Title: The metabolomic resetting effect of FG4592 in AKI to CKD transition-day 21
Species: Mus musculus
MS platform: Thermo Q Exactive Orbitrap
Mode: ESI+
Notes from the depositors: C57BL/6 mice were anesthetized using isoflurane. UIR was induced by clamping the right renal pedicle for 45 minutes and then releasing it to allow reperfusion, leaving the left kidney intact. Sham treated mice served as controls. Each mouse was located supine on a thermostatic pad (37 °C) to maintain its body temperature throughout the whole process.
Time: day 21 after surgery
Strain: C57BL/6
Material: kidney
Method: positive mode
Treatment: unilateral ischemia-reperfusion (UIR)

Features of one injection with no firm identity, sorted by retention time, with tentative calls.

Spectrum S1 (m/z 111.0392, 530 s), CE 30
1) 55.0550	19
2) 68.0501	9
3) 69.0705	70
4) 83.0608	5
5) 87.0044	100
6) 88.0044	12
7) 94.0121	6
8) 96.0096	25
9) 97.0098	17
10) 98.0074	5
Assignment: Unknown. The spectrum may be mixed.

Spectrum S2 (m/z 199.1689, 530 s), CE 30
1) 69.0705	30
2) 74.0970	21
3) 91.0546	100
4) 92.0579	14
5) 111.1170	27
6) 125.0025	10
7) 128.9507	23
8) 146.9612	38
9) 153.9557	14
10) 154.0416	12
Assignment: Likely formula C12H22O2 ([M+H]+, ion C12H23O2+). Estimated probability 0.80. The spectrum may be mixed.
Peaks: 111.1170: C8H15+ loss of C4H8O2 | 91.0546: C7H7+ loss of C5H16O2 | 69.0705: C5H9+ loss of C7H14O2

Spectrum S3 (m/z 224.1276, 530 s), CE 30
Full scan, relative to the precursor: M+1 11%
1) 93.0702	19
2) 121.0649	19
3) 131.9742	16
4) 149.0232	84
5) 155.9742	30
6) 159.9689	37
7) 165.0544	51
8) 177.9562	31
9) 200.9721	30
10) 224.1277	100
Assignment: Best ion formula, uncertain: C12H18NO3+. Some main peaks are unassigned, so the spectrum may be mixed.
